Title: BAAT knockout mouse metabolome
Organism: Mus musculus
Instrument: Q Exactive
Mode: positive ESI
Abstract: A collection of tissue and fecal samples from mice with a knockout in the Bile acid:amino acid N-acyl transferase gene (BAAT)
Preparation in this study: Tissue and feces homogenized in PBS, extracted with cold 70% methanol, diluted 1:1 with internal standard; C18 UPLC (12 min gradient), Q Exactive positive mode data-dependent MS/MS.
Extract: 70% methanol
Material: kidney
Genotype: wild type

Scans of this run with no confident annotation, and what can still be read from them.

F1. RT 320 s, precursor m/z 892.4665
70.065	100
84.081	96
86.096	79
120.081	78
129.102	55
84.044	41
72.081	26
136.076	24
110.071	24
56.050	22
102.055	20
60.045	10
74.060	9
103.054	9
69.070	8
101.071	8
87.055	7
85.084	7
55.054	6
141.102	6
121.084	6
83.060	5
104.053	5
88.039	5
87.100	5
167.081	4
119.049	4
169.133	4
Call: Fragments with one fitting formula: 141.102 C7H13N2O+, 136.076 C8H10NO+, 129.102 C6H13N2O+, 120.081 C8H10N+, 110.071 C5H8N3+, 103.054 C8H7+, 102.055 C4H8NO2+, 101.071 C4H9N2O+, 87.055 C3H7N2O+, 86.096 C5H12N+, 84.081 C5H10N+, 84.044 C4H6NO+, 83.060 C4H7N2+, 74.060 C3H8NO+, 72.081 C4H10N+, 70.065 C4H8N+, 69.070 C5H9+, 60.045 C2H6NO+, 56.050 C3H6N+, 55.054 C4H7+.

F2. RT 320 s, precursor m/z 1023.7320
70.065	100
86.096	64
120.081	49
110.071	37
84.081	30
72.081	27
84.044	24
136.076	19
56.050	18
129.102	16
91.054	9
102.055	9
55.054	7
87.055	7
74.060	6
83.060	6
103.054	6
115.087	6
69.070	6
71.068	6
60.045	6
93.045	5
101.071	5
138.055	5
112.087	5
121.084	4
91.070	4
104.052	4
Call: Fragments with one fitting formula: 136.076 C8H10NO+, 129.102 C6H13N2O+, 120.081 C8H10N+, 115.087 C5H11N2O+, 110.071 C5H8N3+, 103.054 C8H7+, 102.055 C4H8NO2+, 93.045 C5H5N2+, 91.054 C7H7+, 87.055 C3H7N2O+, 86.096 C5H12N+, 84.081 C5H10N+, 84.044 C4H6NO+, 83.060 C4H7N2+, 74.060 C3H8NO+, 72.081 C4H10N+, 70.065 C4H8N+, 69.070 C5H9+, 60.045 C2H6NO+, 56.050 C3H6N+, 55.054 C4H7+.

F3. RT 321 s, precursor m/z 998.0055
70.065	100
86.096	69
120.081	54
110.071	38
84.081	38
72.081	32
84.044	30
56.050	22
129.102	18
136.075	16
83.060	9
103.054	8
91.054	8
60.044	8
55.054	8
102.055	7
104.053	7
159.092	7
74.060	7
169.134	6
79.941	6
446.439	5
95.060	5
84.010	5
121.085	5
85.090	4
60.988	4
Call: Fragments with one fitting formula: 169.134 C9H17N2O+, 159.092 C10H11N2+, 136.075 C8H10NO+, 129.102 C6H13N2O+, 120.081 C8H10N+, 110.071 C5H8N3+, 103.054 C8H7+, 102.055 C4H8NO2+, 91.054 C7H7+, 86.096 C5H12N+, 84.081 C5H10N+, 84.044 C4H6NO+, 83.060 C4H7N2+, 74.060 C3H8NO+, 72.081 C4H10N+, 70.065 C4H8N+, 60.044 C2H6NO+, 56.050 C3H6N+, 55.054 C4H7+.

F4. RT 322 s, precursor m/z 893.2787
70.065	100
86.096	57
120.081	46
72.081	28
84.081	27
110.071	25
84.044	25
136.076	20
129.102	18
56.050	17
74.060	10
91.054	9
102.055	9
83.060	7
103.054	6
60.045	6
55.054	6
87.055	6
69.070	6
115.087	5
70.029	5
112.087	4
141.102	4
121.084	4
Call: Fragments with one fitting formula: 136.076 C8H10NO+, 129.102 C6H13N2O+, 120.081 C8H10N+, 115.087 C5H11N2O+, 110.071 C5H8N3+, 103.054 C8H7+, 102.055 C4H8NO2+, 91.054 C7H7+, 87.055 C3H7N2O+, 86.096 C5H12N+, 84.081 C5H10N+, 84.044 C4H6NO+, 83.060 C4H7N2+, 74.060 C3H8NO+, 72.081 C4H10N+, 70.065 C4H8N+, 69.070 C5H9+, 60.045 C2H6NO+, 56.050 C3H6N+, 55.054 C4H7+.

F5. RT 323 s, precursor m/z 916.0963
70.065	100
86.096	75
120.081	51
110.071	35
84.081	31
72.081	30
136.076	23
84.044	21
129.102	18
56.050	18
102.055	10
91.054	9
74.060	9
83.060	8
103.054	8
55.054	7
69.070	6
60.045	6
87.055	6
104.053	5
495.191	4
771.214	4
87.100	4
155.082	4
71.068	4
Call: Fragments with one fitting formula: 136.076 C8H10NO+, 129.102 C6H13N2O+, 120.081 C8H10N+, 110.071 C5H8N3+, 103.054 C8H7+, 102.055 C4H8NO2+, 91.054 C7H7+, 87.055 C3H7N2O+, 86.096 C5H12N+, 84.081 C5H10N+, 84.044 C4H6NO+, 83.060 C4H7N2+, 74.060 C3H8NO+, 72.081 C4H10N+, 70.065 C4H8N+, 69.070 C5H9+, 60.045 C2H6NO+, 56.050 C3H6N+, 55.054 C4H7+.

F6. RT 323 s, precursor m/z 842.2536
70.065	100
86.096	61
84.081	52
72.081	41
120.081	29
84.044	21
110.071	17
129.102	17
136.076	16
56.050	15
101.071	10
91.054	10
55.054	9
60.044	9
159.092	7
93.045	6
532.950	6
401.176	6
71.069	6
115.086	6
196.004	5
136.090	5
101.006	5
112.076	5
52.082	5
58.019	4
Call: Fragments with one fitting formula: 159.092 C10H11N2+, 136.076 C8H10NO+, 129.102 C6H13N2O+, 120.081 C8H10N+, 115.086 C5H11N2O+, 112.076 C6H10NO+, 110.071 C5H8N3+, 101.071 C4H9N2O+, 93.045 C5H5N2+, 91.054 C7H7+, 86.096 C5H12N+, 84.081 C5H10N+, 84.044 C4H6NO+, 72.081 C4H10N+, 70.065 C4H8N+, 60.044 C2H6NO+, 56.050 C3H6N+, 55.054 C4H7+.

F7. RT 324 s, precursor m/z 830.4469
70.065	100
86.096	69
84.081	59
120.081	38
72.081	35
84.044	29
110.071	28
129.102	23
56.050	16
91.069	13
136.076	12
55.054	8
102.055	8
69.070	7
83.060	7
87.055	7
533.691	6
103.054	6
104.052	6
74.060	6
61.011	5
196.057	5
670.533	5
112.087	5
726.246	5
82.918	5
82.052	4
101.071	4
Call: Fragments with one fitting formula: 136.076 C8H10NO+, 129.102 C6H13N2O+, 120.081 C8H10N+, 110.071 C5H8N3+, 103.054 C8H7+, 102.055 C4H8NO2+, 87.055 C3H7N2O+, 86.096 C5H12N+, 84.081 C5H10N+, 84.044 C4H6NO+, 83.060 C4H7N2+, 74.060 C3H8NO+, 72.081 C4H10N+, 70.065 C4H8N+, 69.070 C5H9+, 56.050 C3H6N+, 55.054 C4H7+.

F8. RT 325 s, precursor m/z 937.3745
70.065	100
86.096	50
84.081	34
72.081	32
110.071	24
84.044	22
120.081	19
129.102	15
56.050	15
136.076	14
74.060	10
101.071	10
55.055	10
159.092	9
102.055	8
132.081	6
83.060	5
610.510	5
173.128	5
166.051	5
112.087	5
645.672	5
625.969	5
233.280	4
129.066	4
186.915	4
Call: Fragments with one fitting formula: 159.092 C10H11N2+, 136.076 C8H10NO+, 132.081 C9H10N+, 129.102 C6H13N2O+, 120.081 C8H10N+, 110.071 C5H8N3+, 102.055 C4H8NO2+, 101.071 C4H9N2O+, 86.096 C5H12N+, 84.081 C5H10N+, 84.044 C4H6NO+, 83.060 C4H7N2+, 74.060 C3H8NO+, 72.081 C4H10N+, 70.065 C4H8N+, 56.050 C3H6N+, 55.055 C4H7+.

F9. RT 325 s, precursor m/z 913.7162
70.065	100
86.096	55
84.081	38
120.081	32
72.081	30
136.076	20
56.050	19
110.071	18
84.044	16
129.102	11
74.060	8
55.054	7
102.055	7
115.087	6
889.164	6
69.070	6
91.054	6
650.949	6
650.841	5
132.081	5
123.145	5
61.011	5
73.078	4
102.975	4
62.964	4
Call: Fragments with one fitting formula: 136.076 C8H10NO+, 129.102 C6H13N2O+, 120.081 C8H10N+, 115.087 C5H11N2O+, 110.071 C5H8N3+, 102.055 C4H8NO2+, 91.054 C7H7+, 86.096 C5H12N+, 84.081 C5H10N+, 84.044 C4H6NO+, 74.060 C3H8NO+, 72.081 C4H10N+, 70.065 C4H8N+, 69.070 C5H9+, 56.050 C3H6N+, 55.054 C4H7+.

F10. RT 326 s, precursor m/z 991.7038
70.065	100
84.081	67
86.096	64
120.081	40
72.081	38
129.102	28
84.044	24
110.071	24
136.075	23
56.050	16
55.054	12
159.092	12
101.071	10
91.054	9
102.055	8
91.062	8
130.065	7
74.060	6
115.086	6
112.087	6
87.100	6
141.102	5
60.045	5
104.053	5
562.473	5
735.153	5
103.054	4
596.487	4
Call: Fragments with one fitting formula: 159.092 C10H11N2+, 141.102 C7H13N2O+, 136.075 C8H10NO+, 130.065 C9H8N+, 129.102 C6H13N2O+, 120.081 C8H10N+, 115.086 C5H11N2O+, 112.087 C5H10N3+, 110.071 C5H8N3+, 102.055 C4H8NO2+, 101.071 C4H9N2O+, 91.054 C7H7+, 86.096 C5H12N+, 84.081 C5H10N+, 84.044 C4H6NO+, 74.060 C3H8NO+, 72.081 C4H10N+, 70.065 C4H8N+, 56.050 C3H6N+, 55.054 C4H7+.

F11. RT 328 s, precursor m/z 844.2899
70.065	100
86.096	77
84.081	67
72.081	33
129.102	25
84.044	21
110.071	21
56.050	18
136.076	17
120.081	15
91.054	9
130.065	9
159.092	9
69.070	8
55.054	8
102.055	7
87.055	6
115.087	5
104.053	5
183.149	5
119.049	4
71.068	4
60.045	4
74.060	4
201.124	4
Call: Fragments with one fitting formula: 159.092 C10H11N2+, 136.076 C8H10NO+, 130.065 C9H8N+, 129.102 C6H13N2O+, 120.081 C8H10N+, 115.087 C5H11N2O+, 110.071 C5H8N3+, 102.055 C4H8NO2+, 91.054 C7H7+, 87.055 C3H7N2O+, 86.096 C5H12N+, 84.081 C5H10N+, 84.044 C4H6NO+, 72.081 C4H10N+, 70.065 C4H8N+, 69.070 C5H9+, 56.050 C3H6N+, 55.054 C4H7+.

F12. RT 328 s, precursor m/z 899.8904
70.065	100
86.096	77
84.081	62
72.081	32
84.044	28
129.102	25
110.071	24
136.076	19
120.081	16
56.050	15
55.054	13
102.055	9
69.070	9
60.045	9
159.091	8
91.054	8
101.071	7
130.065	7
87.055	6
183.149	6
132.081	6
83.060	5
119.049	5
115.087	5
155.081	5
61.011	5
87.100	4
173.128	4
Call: Fragments with one fitting formula: 159.091 C10H11N2+, 155.081 C7H11N2O2+, 136.076 C8H10NO+, 132.081 C9H10N+, 130.065 C9H8N+, 129.102 C6H13N2O+, 120.081 C8H10N+, 115.087 C5H11N2O+, 110.071 C5H8N3+, 102.055 C4H8NO2+, 101.071 C4H9N2O+, 91.054 C7H7+, 87.055 C3H7N2O+, 86.096 C5H12N+, 84.081 C5H10N+, 84.044 C4H6NO+, 83.060 C4H7N2+, 72.081 C4H10N+, 70.065 C4H8N+, 69.070 C5H9+, 60.045 C2H6NO+, 56.050 C3H6N+, 55.054 C4H7+.

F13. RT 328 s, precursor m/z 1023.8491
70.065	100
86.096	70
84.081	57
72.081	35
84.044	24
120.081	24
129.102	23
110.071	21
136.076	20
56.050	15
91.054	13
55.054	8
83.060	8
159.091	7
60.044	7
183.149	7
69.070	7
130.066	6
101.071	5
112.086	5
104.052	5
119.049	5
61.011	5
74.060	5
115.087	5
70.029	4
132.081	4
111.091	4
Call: Fragments with one fitting formula: 159.091 C10H11N2+, 136.076 C8H10NO+, 130.066 C9H8N+, 129.102 C6H13N2O+, 120.081 C8H10N+, 110.071 C5H8N3+, 101.071 C4H9N2O+, 91.054 C7H7+, 86.096 C5H12N+, 84.081 C5H10N+, 84.044 C4H6NO+, 83.060 C4H7N2+, 72.081 C4H10N+, 70.065 C4H8N+, 69.070 C5H9+, 60.044 C2H6NO+, 56.050 C3H6N+, 55.054 C4H7+.

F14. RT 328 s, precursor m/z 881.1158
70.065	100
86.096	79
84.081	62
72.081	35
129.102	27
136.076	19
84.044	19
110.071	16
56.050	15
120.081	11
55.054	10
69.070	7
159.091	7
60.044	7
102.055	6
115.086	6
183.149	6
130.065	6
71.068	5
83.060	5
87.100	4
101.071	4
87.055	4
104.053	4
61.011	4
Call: Fragments with one fitting formula: 159.091 C10H11N2+, 136.076 C8H10NO+, 130.065 C9H8N+, 129.102 C6H13N2O+, 120.081 C8H10N+, 115.086 C5H11N2O+, 110.071 C5H8N3+, 102.055 C4H8NO2+, 86.096 C5H12N+, 84.081 C5H10N+, 84.044 C4H6NO+, 72.081 C4H10N+, 70.065 C4H8N+, 69.070 C5H9+, 60.044 C2H6NO+, 56.050 C3H6N+, 55.054 C4H7+.

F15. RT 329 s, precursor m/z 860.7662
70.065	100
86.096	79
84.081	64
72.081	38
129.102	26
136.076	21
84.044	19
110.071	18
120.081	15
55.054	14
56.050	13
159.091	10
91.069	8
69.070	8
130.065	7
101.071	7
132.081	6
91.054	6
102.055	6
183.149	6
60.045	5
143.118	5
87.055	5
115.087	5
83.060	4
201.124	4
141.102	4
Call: Fragments with one fitting formula: 159.091 C10H11N2+, 136.076 C8H10NO+, 132.081 C9H10N+, 130.065 C9H8N+, 129.102 C6H13N2O+, 120.081 C8H10N+, 110.071 C5H8N3+, 102.055 C4H8NO2+, 101.071 C4H9N2O+, 91.054 C7H7+, 86.096 C5H12N+, 84.081 C5H10N+, 84.044 C4H6NO+, 72.081 C4H10N+, 70.065 C4H8N+, 69.070 C5H9+, 60.045 C2H6NO+, 56.050 C3H6N+, 55.054 C4H7+.

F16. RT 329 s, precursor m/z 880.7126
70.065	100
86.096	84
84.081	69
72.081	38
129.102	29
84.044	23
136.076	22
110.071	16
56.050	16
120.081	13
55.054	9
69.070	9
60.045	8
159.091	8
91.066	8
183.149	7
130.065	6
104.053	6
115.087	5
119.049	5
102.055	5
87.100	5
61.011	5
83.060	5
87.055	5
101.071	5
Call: Fragments with one fitting formula: 159.091 C10H11N2+, 136.076 C8H10NO+, 130.065 C9H8N+, 129.102 C6H13N2O+, 120.081 C8H10N+, 115.087 C5H11N2O+, 110.071 C5H8N3+, 102.055 C4H8NO2+, 86.096 C5H12N+, 84.081 C5H10N+, 84.044 C4H6NO+, 72.081 C4H10N+, 70.065 C4H8N+, 69.070 C5H9+, 60.045 C2H6NO+, 56.050 C3H6N+, 55.054 C4H7+.

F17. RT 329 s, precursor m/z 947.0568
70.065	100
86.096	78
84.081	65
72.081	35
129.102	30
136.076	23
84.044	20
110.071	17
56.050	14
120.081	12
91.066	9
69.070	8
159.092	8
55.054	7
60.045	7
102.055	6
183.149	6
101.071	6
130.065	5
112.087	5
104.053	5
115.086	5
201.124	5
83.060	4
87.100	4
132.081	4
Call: Fragments with one fitting formula: 159.092 C10H11N2+, 136.076 C8H10NO+, 130.065 C9H8N+, 129.102 C6H13N2O+, 120.081 C8H10N+, 110.071 C5H8N3+, 102.055 C4H8NO2+, 101.071 C4H9N2O+, 86.096 C5H12N+, 84.081 C5H10N+, 84.044 C4H6NO+, 72.081 C4H10N+, 70.065 C4H8N+, 69.070 C5H9+, 60.045 C2H6NO+, 56.050 C3H6N+, 55.054 C4H7+.

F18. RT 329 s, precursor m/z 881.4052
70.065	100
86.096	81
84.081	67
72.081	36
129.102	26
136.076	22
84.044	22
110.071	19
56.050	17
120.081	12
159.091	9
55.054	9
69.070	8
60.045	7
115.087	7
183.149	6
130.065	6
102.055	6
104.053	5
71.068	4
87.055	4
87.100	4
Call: Fragments with one fitting formula: 159.091 C10H11N2+, 136.076 C8H10NO+, 130.065 C9H8N+, 129.102 C6H13N2O+, 120.081 C8H10N+, 115.087 C5H11N2O+, 110.071 C5H8N3+, 102.055 C4H8NO2+, 86.096 C5H12N+, 84.081 C5H10N+, 84.044 C4H6NO+, 72.081 C4H10N+, 70.065 C4H8N+, 69.070 C5H9+, 60.045 C2H6NO+, 56.050 C3H6N+, 55.054 C4H7+.

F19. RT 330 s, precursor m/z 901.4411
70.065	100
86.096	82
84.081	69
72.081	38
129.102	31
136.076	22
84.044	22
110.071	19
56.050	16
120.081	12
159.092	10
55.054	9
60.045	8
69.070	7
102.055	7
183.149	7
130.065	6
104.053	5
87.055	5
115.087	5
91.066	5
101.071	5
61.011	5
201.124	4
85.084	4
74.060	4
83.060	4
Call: Fragments with one fitting formula: 159.092 C10H11N2+, 136.076 C8H10NO+, 130.065 C9H8N+, 129.102 C6H13N2O+, 120.081 C8H10N+, 110.071 C5H8N3+, 102.055 C4H8NO2+, 87.055 C3H7N2O+, 86.096 C5H12N+, 84.081 C5H10N+, 84.044 C4H6NO+, 72.081 C4H10N+, 70.065 C4H8N+, 69.070 C5H9+, 60.045 C2H6NO+, 56.050 C3H6N+, 55.054 C4H7+.
